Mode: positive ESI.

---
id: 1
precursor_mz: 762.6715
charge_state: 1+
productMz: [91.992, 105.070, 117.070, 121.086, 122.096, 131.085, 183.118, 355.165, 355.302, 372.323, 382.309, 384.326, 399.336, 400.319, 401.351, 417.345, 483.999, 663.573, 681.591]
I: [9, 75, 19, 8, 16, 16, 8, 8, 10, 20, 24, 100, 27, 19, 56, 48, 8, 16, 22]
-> Low-mass fragments fit 131.085 C10H11+, 122.096 C8H12N+, 121.086 C5H13O3+, 117.070 C9H9+, 105.070 C8H9+. Retention 12.2 min.

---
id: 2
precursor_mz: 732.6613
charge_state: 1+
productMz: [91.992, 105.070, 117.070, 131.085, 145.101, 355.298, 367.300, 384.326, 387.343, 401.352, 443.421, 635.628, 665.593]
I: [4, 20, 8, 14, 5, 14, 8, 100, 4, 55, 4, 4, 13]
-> Low-mass fragments fit 145.101 C11H13+, 131.085 C10H11+, 117.070 C9H9+, 105.070 C8H9+. Retention 12.3 min.

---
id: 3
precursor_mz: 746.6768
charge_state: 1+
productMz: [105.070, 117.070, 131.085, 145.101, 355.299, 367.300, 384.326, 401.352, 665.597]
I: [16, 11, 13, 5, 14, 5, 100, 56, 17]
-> Low-mass fragments fit 131.085 C10H11+, 117.070 C9H9+, 105.070 C8H9+. Candidate ion formulas, none certain: C46H88N3O4+ (score 0.27, explains 100%). Retention 12.3 min.

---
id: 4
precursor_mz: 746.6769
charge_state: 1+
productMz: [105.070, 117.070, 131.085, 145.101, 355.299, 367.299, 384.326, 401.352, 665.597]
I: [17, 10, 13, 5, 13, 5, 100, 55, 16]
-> Low-mass fragments fit 145.101 C11H13+, 131.085 C10H11+, 117.070 C9H9+, 105.070 C8H9+. Candidate ion formulas, none certain: C46H88N3O4+ (score 0.27, explains 100%). Retention 12.2 min.

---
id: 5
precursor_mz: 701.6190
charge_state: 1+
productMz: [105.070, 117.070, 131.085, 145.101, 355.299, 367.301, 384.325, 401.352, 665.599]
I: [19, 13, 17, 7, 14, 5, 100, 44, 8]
annotation: ["C8H9+", "C9H9+", "C10H11+", "C11H13+", "C25H39O+", null, "C26H42NO+", "C26H45N2O+", "C44H77N2O2+"]
-> [M+H]+ of C44H80N2O4; a weak lead is CCCCCCC(O)CCCCCCCCCCC(=O)NCc1cccc(CNC(=O)CCCCCCCCCCC(O)CCCCCC)c1 or something close to it. Estimated probability 0.54. Retention 12.2 min.
Ranked candidates for C44H80N2O4 [M+H]+: CCCCCCC(O)CCCCCCCCCCC(=O)NCc1cccc(CNC(=O)CCCCCCCCCCC(O)CCCCCC)c1, p=0.54 | none of these, p=0.46

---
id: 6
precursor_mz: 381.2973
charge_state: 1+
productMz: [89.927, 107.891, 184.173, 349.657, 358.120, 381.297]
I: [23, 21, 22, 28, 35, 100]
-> The ion is C21H42NaO4+. This ion alone may not settle the call. Some main peaks are unassigned, so the spectrum may be mixed. Retention 12.2 min.

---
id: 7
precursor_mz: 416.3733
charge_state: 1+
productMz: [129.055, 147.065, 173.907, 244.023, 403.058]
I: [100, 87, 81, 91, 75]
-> Tentative composition C24H50NO4+. Some main peaks are unassigned, so the spectrum may be mixed. Retention 12.3 min.

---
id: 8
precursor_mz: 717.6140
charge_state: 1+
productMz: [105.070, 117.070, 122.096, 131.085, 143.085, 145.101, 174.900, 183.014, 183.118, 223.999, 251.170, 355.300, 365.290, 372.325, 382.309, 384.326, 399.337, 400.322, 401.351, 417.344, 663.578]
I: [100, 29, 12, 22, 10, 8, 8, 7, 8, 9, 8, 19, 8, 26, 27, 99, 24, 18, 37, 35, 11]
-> Low-mass fragments fit 145.101 C11H13+, 143.085 C11H11+, 131.085 C10H11+, 122.096 C8H12N+, 117.070 C9H9+, 105.070 C8H9+. Candidate ion formulas, none certain: C44H81N2O5+ (score 0.29, explains 88%). Retention 12.3 min.

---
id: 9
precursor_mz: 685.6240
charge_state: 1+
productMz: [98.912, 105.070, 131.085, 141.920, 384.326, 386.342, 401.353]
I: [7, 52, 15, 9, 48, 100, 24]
annotation: [null, "C8H9+", "C10H11+", null, "C26H42NO+", "C26H44NO+", "C26H45N2O+"]
-> C44H81N2O3+; most likely C44H80N2O3 as [M+H]+. No structure assigned. Estimated probability 0.81. Retention 12.3 min.
Ranked candidates for C44H80N2O3 [M+H]+: CCCCCCCCCCCCCCCCCC(=O)NCc1cccc(CNC(=O)CCCCCCCCCCC(O)CCCCCC)c1, p=0.30 | none of these, p=0.70

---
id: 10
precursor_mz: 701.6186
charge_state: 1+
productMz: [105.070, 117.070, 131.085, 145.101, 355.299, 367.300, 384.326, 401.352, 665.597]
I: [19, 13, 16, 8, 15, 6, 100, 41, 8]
annotation: ["C8H9+", "C9H9+", "C10H11+", "C11H13+", "C25H39O+", "C26H39O+", "C26H42NO+", "C26H45N2O+", "C44H77N2O2+"]
-> [M+H]+ of C44H80N2O4; a weak lead is CCCCCCC(O)CCCCCCCCCCC(=O)NCc1cccc(CNC(=O)CCCCCCCCCCC(O)CCCCCC)c1 or something close to it. Estimated probability 0.54. Retention 12.3 min.
Ranked candidates for C44H80N2O4 [M+H]+: CCCCCCC(O)CCCCCCCCCCC(=O)NCc1cccc(CNC(=O)CCCCCCCCCCC(O)CCCCCC)c1, p=0.54 | none of these, p=0.46

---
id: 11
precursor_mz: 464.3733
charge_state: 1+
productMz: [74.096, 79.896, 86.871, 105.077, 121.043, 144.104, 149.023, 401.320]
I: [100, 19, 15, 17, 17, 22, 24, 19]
annotation: [null, null, null, null, null, null, "C8H5O3+", null]
-> Tentative composition C28H50NO4+. Estimated probability 0.86. Retention 12.1 min.

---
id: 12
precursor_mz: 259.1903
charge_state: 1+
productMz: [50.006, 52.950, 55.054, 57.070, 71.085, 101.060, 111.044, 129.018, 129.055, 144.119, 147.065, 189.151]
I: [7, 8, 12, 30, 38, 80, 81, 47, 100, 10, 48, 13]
annotation: [null, null, "C4H7+", "C4H9+", "C5H11+", "C5H9O2+", "C6H7O2+", null, "C6H9O3+", null, "C6H11O4+", null]
-> Likely Mono(2-ethylhexyl) adipate, CCCCC(CC)COC(=O)CCCCC(=O)O or a close isomer (C14H26O4, [M+H]+). Estimated probability 0.81. Retention 12.1 min.
Ranked candidates for C14H26O4 [M+H]+: Mono(2-ethylhexyl) adipate, CCCCC(CC)COC(=O)CCCCC(=O)O, p=0.40 | Diisobutyl adipate, CC(C)COC(=O)CCCCC(=O)OCC(C)C, p=0.04 | none of these, p=0.56

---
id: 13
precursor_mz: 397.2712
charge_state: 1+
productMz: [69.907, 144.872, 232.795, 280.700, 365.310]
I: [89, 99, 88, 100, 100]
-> The ion is C21H42KO4+. This ion alone may not settle the call. Some main peaks are unassigned, so the spectrum may be mixed. Retention 12.3 min.

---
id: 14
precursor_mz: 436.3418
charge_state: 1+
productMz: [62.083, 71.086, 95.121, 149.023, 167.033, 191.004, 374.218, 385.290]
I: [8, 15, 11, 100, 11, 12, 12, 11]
annotation: [null, "C5H11+", null, "C8H5O3+", "C8H7O4+", null, null, null]
-> C26H46NO4+; most likely C26H42O4 as [M+NH4]+. No structure assigned. Likely class: Benzene and substituted derivatives. Estimated probability 0.90. Retention 12.2 min.
Ranked candidates for C26H42O4 [M+NH4]+: Dinonyl phthalate, CCCCCCCCCOC(=O)c1ccccc1C(=O)OCCCCCCCCC, p=0.11 | Octyl decyl phthalate, CCCCCCCCCCOC(=O)c1ccccc1C(=O)OCCCCCCCC, p=0.05 | 1-O-heptyl 2-O-undecyl benzene-1,2-dicarboxylate, CCCCCCCCCCCOC(=O)c1ccccc1C(=O)OCCCCCCC, p=0.04 | bis(2-ethylheptyl) benzene-1,2-dicarboxylate, CCCCCC(CC)COC(=O)c1ccccc1C(=O)OCC(CC)CCCCC, p=0.03 | none of these, p=0.77

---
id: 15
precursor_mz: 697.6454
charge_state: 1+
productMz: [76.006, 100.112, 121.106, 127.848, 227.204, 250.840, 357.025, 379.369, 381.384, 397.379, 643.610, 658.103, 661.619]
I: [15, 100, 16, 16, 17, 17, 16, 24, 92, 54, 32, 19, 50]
annotation: ["C4N2+•", "C6H14N+", null, null, null, null, null, "C24H47N2O+", "C24H49N2O+", "C24H49N2O2+", null, null, null]
-> C42H85N2O5+; most likely C42H84N2O5 as [M+H]+. No structure assigned. Estimated probability 0.78. Retention 12.2 min.
Ranked candidates for C42H84N2O5 [M+H]+: CCCCCCC(O)CCCCCCCCCCC(=O)NCCCCCCNC(=O)CCCCCCCCCCC(O)CCCCCCO (in silico), p=0.16 | none of these, p=0.84

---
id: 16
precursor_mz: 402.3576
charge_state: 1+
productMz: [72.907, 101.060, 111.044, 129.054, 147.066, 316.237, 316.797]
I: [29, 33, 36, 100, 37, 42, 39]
annotation: [null, "C5H9O2+", "C6H7O2+", "C6H9O3+", "C6H11O4+", null, null]
-> C23H48NO4+; most likely C23H44O4 as [M+NH4]+. No structure assigned. This scan alone may not settle the call. Estimated probability 0.72. Retention 12.2 min.
Ranked candidates for C23H44O4 [M+NH4]+: 6-O-dodecyl 1-O-pentyl hexanedioate, CCCCCCCCCCCCOC(=O)CCCCC(=O)OCCCCC, p=0.07 | 6-heptadecoxy-6-oxohexanoic acid, CCCCCCCCCCCCCCCCCOC(=O)CCCCC(=O)O, p=0.03 | none of these, p=0.90

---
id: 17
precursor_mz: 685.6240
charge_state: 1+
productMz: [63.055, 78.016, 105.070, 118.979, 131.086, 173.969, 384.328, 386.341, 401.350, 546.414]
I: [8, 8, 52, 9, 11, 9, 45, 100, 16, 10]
annotation: [null, null, "C8H9+", null, "C10H11+", null, "C26H42NO+", "C26H44NO+", "C26H45N2O+", null]
-> C44H81N2O3+; most likely C44H80N2O3 as [M+H]+. No structure assigned. Estimated probability 0.80. Retention 12.2 min.
Ranked candidates for C44H80N2O3 [M+H]+: CCCCCCCCCCCCCCCCCC(=O)NCc1cccc(CNC(=O)CCCCCCCCCCC(O)CCCCCC)c1, p=0.30 | none of these, p=0.70

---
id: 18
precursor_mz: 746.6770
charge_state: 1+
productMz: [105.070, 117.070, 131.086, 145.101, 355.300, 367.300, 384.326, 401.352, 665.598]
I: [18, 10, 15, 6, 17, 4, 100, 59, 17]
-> Low-mass fragments fit 145.101 C11H13+, 131.086 C10H11+, 117.070 C9H9+, 105.070 C8H9+. Candidate ion formulas, none certain: C46H88N3O4+ (score 0.27, explains 100%). Retention 12.4 min.

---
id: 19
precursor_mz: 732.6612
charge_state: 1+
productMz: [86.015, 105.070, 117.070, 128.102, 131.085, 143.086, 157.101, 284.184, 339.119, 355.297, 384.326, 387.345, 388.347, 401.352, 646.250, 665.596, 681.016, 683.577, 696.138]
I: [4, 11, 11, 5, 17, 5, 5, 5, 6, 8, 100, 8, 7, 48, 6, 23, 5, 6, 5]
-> Low-mass fragments fit 131.085 C10H11+, 117.070 C9H9+, 105.070 C8H9+. Candidate ion formulas, none certain: C43H91NO5P+ (score 0.29, explains 76%). Retention 12.2 min.

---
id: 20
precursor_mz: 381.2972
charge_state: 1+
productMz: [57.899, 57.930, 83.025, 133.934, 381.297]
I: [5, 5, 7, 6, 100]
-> The ion is C21H42NaO4+. This ion alone may not settle the call. Retention 12.3 min.

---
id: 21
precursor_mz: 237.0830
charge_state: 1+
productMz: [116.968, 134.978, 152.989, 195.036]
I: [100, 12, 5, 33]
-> Reads as calcium adduct ion (CaC8H21O3S+). Estimated probability 0.93. Retention 12.1 min.

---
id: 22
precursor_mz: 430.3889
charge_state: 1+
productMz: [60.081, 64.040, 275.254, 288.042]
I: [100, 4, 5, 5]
annotation: ["C3H10N+", "CH6NO2+", null, null]
-> Tentative composition C25H52NO4+. Estimated probability 0.88. Retention 12.3 min.

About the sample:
Species: Homo sapiens
MS platform: Thermo Q Exactive Orbitrap
Genotype: wild type
Time: 24 hours
Strain: A549
Method: reversed phase C30, positive mode
Material: lung cancer cells
Sample metadata: sample source: A549 cell line
Data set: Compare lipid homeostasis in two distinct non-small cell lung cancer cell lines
